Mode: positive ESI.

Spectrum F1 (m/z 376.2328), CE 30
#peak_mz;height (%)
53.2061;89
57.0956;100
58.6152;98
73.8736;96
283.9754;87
Best ion formula, uncertain: C18H34NO7+. This scan alone may not settle the call. Much of the strong signal is not assigned to this ion. Observed at 14.7 min.

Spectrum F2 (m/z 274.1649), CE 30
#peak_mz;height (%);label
111.0800;87;C7H11O+
113.0598;100;C6H9O2+
239.1277;95;C13H19O4+ (H2O + NH3 lost)
251.1452;86;
Best ion formula, uncertain: C13H24NO5+. This scan alone may not settle the call. Observed at 14.7 min.

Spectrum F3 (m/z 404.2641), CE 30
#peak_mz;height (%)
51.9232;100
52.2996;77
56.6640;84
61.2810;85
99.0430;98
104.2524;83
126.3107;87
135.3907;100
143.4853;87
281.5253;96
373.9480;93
Best ion formula, uncertain: C20H38NO7+. This ion alone may not settle the call. Much of the strong signal is not assigned to this ion. The spectrum may be mixed. Observed at 14.7 min.

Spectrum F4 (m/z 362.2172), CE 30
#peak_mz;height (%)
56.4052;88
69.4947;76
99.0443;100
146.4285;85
Composition C17H32NO7+; not identified further. This scan alone may not settle the call. Much of the strong signal is not assigned to this ion. Observed at 14.7 min.

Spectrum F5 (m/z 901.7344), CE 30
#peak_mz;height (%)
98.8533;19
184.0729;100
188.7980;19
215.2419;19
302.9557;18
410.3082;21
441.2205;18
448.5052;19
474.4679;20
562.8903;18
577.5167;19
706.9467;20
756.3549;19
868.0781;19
Best ion formula, uncertain: C51H102N2O8P+. This scan alone may not settle the call. Much of the strong signal is not assigned to this ion. Observed at 14.7 min.

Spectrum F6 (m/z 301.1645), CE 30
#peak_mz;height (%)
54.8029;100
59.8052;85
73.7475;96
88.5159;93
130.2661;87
Best ion formula, uncertain: C15H25O6+. This ion alone may not settle the call. Much of the strong signal is not assigned to this ion. Observed at 14.7 min.

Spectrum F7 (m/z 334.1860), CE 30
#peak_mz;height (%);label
64.6726;48;
97.0646;100;C6H9O+
113.0597;65;C6H9O2+
Likely formula C15H24O7 ([M+NH4]+, ion C15H28NO7+). This scan alone may not settle the call. Observed at 14.7 min.

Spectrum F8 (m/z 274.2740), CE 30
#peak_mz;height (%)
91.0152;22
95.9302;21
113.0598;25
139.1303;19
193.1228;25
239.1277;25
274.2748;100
Best ion formula, uncertain: C16H36NO2+. The spectrum may be mixed. Observed at 14.7 min.

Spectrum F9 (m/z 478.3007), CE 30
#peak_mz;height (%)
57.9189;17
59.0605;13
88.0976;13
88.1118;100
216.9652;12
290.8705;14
By mass alone: 88.1118 C5H14N+, 59.0605 C2H7N2+. The spectrum may be mixed. Observed at 14.7 min.

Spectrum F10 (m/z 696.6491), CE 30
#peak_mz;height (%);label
120.8883;6;
123.7001;5;
174.7635;7;
311.2947;100;C20H39O2+
696.6492;18;C43H86NO5+ precursor
Composition C43H86NO5+; not identified further. This scan alone may not settle the call. Observed at 14.7 min.

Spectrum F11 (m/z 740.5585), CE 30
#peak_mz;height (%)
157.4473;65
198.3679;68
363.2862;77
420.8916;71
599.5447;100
Composition C42H79NO7P+; not identified further. Much of the strong signal is not assigned to this ion. Observed at 14.7 min.

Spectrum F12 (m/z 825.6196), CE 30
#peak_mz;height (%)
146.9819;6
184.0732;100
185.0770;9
Best ion formula, uncertain: C47H87NO8P+. Observed at 14.7 min.

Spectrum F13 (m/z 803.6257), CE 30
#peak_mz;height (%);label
86.0962;4;C5H12N+
184.0731;100;C5H15NO4P+
185.0765;33;
186.0776;21;
A weak lead: PC 36:2, C44H84NO8P, [M+NH4]+. This ion alone may not settle the call. Observed at 14.7 min.

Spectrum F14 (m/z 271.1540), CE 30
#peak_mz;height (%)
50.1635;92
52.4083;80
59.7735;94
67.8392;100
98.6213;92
Best ion formula, uncertain: C14H23O5+. This ion alone may not settle the call. Much of the strong signal is not assigned to this ion. The spectrum may be mixed. Observed at 14.7 min.

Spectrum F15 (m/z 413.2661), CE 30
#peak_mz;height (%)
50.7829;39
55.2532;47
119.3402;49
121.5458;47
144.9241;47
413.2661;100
Best ion formula, uncertain: C24H38NaO4+. This scan alone may not settle the call. Much of the strong signal is not assigned to this ion. Observed at 14.7 min.

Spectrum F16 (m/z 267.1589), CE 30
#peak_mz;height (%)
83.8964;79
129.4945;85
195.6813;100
Best ion formula, uncertain: C15H23O4+. This scan alone may not settle the call. Much of the strong signal is not assigned to this ion. Observed at 14.7 min.

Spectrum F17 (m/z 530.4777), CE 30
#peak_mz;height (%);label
83.0491;27;C5H7O+
109.0311;19;
113.0594;100;C6H9O2+
173.0809;46;C8H13O4+
235.8112;17;
308.9016;23;
Likely formula C31H60O5 ([M+NH4]+, ion C31H64NO5+). Observed at 14.7 min.

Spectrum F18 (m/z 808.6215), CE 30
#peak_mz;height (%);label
184.0731;100;C5H15NO4P+
185.0765;11;
Best ion formula, uncertain: C47H87NO7P+. The spectrum may be mixed. Observed at 14.7 min.

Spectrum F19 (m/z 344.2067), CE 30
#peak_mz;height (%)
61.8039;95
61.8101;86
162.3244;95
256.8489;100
Best ion formula, uncertain: C17H30NO6+. This ion alone may not settle the call. Much of the strong signal is not assigned to this ion. Observed at 14.7 min.

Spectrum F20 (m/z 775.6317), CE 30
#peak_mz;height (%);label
184.0732;100;C5H15NO4P+
185.0764;12;
Probably SM 38:1;O3, C43H88N2O7P, as [M]+. The spectrum may be mixed. Observed at 14.7 min.

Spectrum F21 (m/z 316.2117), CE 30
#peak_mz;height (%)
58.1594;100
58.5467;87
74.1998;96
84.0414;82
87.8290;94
Best ion formula, uncertain: C16H30NO5+. This scan alone may not settle the call. Much of the strong signal is not assigned to this ion. The spectrum may be mixed. Observed at 14.7 min.

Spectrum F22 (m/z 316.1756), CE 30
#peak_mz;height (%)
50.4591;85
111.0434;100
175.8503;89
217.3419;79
Best ion formula, uncertain: C15H26NO6+. This ion alone may not settle the call. Much of the strong signal is not assigned to this ion. Observed at 14.7 min.

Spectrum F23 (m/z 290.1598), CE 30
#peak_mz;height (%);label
61.4876;43;
169.0862;100;C9H13O3+
200.1412;44;
Best ion formula, uncertain: C13H24NO6+. This scan alone may not settle the call. Observed at 14.7 min.
Ranked candidates for C13H23NO6 [M+H]+: diethyl 2-[(2S)-4-methyl-1-nitropentan-2-yl]propanedioate, CCOC(=O)C(C(=O)OCC)C(CC(C)C)C[N+](=O)[O-]: 0.15; something else: 0.85

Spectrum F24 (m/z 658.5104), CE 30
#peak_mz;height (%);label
89.0595;100;C4H9O2+
133.0861;73;C6H13O3+
162.8271;24;
339.2885;34;C21H39O3+
Likely formula C33H68O11 ([M+NH4]+, ion C33H72NO11+). Likely class: Organooxygen compounds. This scan alone may not settle the call. The spectrum may be mixed. Observed at 14.7 min.
Ranked candidates for C33H68O11 [M+NH4]+: C13-Alcohol-10-ethoxylate, CCCCCCCCCCCCCOCCOCCOCCOCCOCCOCCOCCOCCOCCOCCO: 0.30; CC(C)CCCCCCCCCCOCCOCCOCCOCCOCCOCCOCCOCCOCCOCCO: 0.03; something else: 0.67

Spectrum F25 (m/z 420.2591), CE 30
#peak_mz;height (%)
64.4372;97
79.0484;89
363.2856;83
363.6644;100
Best ion formula, uncertain: C20H38NO8+. This ion alone may not settle the call. Much of the strong signal is not assigned to this ion. Observed at 14.7 min.

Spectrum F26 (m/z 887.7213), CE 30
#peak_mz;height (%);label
109.9170;25;
141.8875;26;
171.9431;26;
184.0735;100;C5H15NO4P+
Likely formula C50H96NO8P ([M+NH4]+, ion C50H100N2O8P+). Observed at 14.7 min.

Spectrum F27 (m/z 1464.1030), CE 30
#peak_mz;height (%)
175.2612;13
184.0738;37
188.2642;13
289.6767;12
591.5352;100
Best ion formula, uncertain: C80H157N2O16P2+. This ion alone may not settle the call. Much of the strong signal is not assigned to this ion. Observed at 14.7 min.

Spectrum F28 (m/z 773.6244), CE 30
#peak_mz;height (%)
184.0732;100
Probably PC O-36:2, C44H86NO7P, as [M+H]+. The selected precursor is its M+1 isotope peak. Observed at 14.7 min.

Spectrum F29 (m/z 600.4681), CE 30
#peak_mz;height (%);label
89.0596;100;C4H9O2+
133.0865;92;C6H13O3+
177.1108;32;C8H17O4+
377.4136;29;C27H53+
459.2000;28;
588.6608;27;
[M+NH4]+ of C30H62O10; a weak lead is Polidocanol, CCCCCCCCCCCCOCCOCCOCCOCCOCCOCCOCCOCCOCCO or something close to it. Likely class: Organooxygen compounds. This scan alone may not settle the call. Observed at 14.7 min.
Ranked candidates for C30H62O10 [M+NH4]+: Polidocanol, CCCCCCCCCCCCOCCOCCOCCOCCOCCOCCOCCOCCOCCO: 0.52; CCCCCCOCCOCCOCCOCCOCCOCCOCCOCCOCCOCCCCCC: 0.05; CCCCCCCOCCOCCOCCOCCOCCOCCOCCOCCOCCOCCCCC: 0.04; CCCCCCCCOCCOCCOCCOCCOCCOCCOCCOCCOCCOCCCC: 0.04; CCCCCCCCCCCCC(O)COCCOCCOCCOCCOCCOCCOCCOCCO: 0.04; something else: 0.31

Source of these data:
Sample origin: Caenorhabditis elegans
Instrument: Thermo Orbitrap ID-X Tribrid
Method: positive mode lipidomics, C18
Genotype: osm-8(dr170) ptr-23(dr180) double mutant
Medium: NGM plates with OP50, 51 mM NaCl
Time: day 1 adult
Material: whole worms (day 1 adults)
This injection: sample source: C.Elegans tissue
Data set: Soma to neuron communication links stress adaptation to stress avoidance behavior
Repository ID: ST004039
